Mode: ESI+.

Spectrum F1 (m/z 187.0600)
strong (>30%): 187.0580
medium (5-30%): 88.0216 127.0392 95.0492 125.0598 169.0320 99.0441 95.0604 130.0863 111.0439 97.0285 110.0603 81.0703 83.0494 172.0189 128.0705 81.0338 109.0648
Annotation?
Mass differences fit C2H4O2 to 127.0392. Low-mass fragments fit 127.0392 C6H7O3+, 125.0598 C7H9O2+, 95.0492 C6H7O+. Retention 56 s.

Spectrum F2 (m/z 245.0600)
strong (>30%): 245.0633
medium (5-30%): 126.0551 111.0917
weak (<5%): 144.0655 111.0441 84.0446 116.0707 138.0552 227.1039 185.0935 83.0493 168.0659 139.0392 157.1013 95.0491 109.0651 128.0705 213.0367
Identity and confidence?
Formula candidates: C9H13N2O4S+ 0.59. Top candidate: [M+H]+ of C9H12N2O4S. Low-mass fragments fit 144.0655 C6H10NO3+, 126.0551 C6H8NO2+, 111.0917 C6H11N2+. Retention 56 s.

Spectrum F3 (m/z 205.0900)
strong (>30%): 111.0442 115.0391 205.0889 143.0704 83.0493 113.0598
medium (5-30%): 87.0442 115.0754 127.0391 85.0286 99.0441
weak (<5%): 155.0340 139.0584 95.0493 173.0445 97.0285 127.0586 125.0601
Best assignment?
Fragment formulas: 115.0391 C5H7O3+, 111.0442 C6H7O2+. Tentative composition C9H17O3S+. Retention 59 s.
Ranked candidates for C9H17O3S [M]+: 14% COC(=O)CCC(=O)CC[S+](C)C (in silico); 86% something else

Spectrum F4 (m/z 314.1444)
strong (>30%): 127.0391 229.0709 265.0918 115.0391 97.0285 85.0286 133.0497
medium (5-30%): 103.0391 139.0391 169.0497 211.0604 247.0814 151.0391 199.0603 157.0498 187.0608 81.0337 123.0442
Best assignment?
Peaks explained: 229.0709 C10H13O6+, 127.0391 C6H7O3+. [M+NH4]+ of C11H20O9; a weak lead is COC(=O)C1(OC)CC(O)C(O)C(C(O)C(O)CO)O1 or something close to it. Retention 61 s.
Ranked candidates for C11H20O9 [M+NH4]+: 20% COC(=O)C1(OC)CC(O)C(O)C(C(O)C(O)CO)O1; 80% something else

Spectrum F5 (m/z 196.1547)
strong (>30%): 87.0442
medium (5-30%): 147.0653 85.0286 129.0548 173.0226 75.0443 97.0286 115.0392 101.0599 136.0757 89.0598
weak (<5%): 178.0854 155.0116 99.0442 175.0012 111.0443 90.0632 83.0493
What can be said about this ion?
Fragments: 87.0442 C4H7O2+, 85.0286 C4H5O2+. C8H22NO4+; most likely C8H18O4 as [M+NH4]+. No structure assigned. Retention 62 s.

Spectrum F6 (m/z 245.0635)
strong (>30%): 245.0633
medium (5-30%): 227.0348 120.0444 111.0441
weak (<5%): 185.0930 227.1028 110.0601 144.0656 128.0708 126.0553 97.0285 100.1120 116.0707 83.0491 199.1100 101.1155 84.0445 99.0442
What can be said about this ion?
Low-mass fragments fit 126.0553 C6H8NO2+, 110.0601 C6H8NO+, 83.0491 C5H7O+. Retention 63 s.

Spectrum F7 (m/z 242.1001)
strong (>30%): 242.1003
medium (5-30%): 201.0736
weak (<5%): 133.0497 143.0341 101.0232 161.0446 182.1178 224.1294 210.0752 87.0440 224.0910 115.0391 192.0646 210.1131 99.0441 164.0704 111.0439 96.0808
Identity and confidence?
Assigned ions: 201.0736 C7H14NaO5+, 143.0341 C6H7O4+, 133.0497 C5H9O4+, 101.0232 C4H5O3+. Tentative composition C9H17NNaO5+. Retention 64 s.

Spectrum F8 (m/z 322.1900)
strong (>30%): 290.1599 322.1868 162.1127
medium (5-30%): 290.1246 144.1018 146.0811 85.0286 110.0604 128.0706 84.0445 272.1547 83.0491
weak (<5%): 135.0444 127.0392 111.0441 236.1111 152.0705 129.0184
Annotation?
Low-mass fragments fit 162.1127 C7H16NO3+, 146.0811 C6H12NO3+, 144.1018 C7H14NO2+. Retention 65 s.

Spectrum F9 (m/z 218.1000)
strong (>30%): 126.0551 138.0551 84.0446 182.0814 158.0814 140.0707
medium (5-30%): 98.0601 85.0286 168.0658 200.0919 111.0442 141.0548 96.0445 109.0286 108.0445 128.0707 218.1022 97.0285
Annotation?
C9H16NO5+; most likely C9H15NO5 as [M+H]+. No structure assigned. Retention 65 s.

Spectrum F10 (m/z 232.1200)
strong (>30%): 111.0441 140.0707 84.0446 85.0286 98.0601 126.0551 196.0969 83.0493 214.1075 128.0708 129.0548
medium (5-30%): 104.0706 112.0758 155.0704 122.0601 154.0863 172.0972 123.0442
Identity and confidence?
Low-mass fragments fit 140.0707 C7H10NO2+, 111.0441 C6H7O2+, 84.0446 C4H6NO+. Retention 67 s.

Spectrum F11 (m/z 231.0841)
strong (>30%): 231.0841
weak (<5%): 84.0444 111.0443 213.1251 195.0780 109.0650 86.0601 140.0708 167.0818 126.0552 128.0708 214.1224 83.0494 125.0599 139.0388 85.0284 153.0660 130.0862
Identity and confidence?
Tentative composition C8H16NaO6+. A better scan would help confirm this. Retention 68 s.

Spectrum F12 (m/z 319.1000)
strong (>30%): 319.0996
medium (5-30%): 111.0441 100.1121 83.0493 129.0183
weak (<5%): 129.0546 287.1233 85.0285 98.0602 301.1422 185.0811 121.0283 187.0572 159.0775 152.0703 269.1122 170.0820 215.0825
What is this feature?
C11H20NaO9+; most likely C11H20O9 as [M+Na]+. No structure assigned. Retention 68 s.

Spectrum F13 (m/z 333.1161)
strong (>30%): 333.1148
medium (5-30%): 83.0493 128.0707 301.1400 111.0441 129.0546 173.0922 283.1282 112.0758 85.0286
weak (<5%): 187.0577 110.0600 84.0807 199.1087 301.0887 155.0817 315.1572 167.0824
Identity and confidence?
Mass differences fit CH4O to 301.0887, C6H10O4 to 187.0577. Low-mass fragments fit 128.0707 C6H10NO2+, 111.0441 C6H7O2+, 83.0493 C5H7O+. Retention 71 s.

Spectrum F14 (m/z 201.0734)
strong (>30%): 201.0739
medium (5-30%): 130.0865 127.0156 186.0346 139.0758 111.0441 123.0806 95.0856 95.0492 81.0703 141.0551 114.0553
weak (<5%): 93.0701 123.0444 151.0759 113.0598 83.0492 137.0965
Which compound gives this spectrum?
No annotation. Retention 73 s.

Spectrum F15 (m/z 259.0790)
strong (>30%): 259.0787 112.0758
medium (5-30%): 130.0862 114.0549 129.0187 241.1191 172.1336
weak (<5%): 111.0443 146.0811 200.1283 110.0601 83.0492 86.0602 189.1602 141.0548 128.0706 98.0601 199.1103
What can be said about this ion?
Tentative composition C9H16NaO7+. This ion alone may not settle the call. Retention 74 s.

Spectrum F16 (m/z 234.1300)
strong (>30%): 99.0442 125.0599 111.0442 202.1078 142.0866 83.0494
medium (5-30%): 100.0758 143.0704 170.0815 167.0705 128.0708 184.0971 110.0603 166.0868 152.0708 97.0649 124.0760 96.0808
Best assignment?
Low-mass fragments fit 96.0808 C6H10N+. Retention 75 s.

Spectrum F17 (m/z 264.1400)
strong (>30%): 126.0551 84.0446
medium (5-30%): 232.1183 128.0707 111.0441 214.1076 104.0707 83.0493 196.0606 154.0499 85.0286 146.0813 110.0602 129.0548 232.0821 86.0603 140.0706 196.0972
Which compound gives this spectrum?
Low-mass fragments fit 110.0602 C6H8NO+, 84.0446 C4H6NO+, 83.0493 C5H7O+. Retention 78 s.

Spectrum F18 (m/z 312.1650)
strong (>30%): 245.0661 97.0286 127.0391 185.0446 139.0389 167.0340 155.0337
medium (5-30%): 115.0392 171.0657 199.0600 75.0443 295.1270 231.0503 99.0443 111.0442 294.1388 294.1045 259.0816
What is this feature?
Low-mass fragments fit 115.0392 C5H7O3+, 97.0286 C5H5O2+, 75.0443 C3H7O2+. Retention 81 s.

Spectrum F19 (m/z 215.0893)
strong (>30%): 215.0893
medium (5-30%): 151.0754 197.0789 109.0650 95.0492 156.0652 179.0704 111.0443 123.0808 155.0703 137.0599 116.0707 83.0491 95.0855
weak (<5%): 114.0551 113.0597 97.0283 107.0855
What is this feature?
C8H16NaO5+; most likely C8H16O5 as [M+Na]+. No structure assigned. A better scan would help confirm this. Retention 84 s.

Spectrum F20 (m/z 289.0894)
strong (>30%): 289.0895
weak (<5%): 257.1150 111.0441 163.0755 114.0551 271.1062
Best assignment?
Composition C10H18NaO8+; not identified further. This ion alone may not settle the call. Retention 85 s.

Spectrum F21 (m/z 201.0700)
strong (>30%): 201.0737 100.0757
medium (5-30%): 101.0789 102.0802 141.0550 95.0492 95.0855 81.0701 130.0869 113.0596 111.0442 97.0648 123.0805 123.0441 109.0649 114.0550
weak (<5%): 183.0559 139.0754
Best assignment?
Low-mass fragments fit 100.0757 C5H10NO+, 95.0855 C7H11+, 95.0492 C6H7O+. Retention 87 s.

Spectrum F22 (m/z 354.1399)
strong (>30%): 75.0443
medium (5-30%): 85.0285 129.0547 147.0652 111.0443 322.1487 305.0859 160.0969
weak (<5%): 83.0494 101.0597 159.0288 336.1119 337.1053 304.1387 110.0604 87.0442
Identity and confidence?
Main product ions: 147.0652 C6H11O4+, 129.0547 C6H9O3+, 85.0285 C4H5O2+, 75.0443 C3H7O2+. [M+NH4]+ of C13H20O10; a weak lead is COC1OC(C)C(O)C(O)C1OC1OC(C(=O)O)=CC(O)C1O or something close to it. Retention 95 s.

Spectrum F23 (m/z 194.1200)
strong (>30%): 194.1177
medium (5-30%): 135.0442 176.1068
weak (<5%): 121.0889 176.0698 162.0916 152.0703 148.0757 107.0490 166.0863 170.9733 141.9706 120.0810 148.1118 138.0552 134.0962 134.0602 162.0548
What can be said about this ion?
Assigned ions: 176.1068 C11H14NO+, 135.0442 C8H7O2+. C11H16NO2+; most likely C11H15NO2 as [M+H]+. No structure assigned. Retention 97 s.

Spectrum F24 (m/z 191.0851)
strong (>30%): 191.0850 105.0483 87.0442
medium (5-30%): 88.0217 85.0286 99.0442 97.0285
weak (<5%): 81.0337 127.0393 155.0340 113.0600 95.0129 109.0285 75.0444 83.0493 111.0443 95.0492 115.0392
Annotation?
Assigned ions: 105.0483 C3H9N2S+, 87.0442 C4H7O2+. C7H15N2O2S+; most likely C7H14N2O2S as [M+H]+. No structure assigned. Retention 97 s.

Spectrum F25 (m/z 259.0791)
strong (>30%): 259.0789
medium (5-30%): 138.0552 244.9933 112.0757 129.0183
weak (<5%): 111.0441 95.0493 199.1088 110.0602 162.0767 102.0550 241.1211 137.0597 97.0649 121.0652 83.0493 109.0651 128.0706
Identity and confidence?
Composition C9H16NaO7+; not identified further. This ion alone may not settle the call. Retention 99 s.

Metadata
Source given for the study: environmental samples
MS platform: Q Exactive
Study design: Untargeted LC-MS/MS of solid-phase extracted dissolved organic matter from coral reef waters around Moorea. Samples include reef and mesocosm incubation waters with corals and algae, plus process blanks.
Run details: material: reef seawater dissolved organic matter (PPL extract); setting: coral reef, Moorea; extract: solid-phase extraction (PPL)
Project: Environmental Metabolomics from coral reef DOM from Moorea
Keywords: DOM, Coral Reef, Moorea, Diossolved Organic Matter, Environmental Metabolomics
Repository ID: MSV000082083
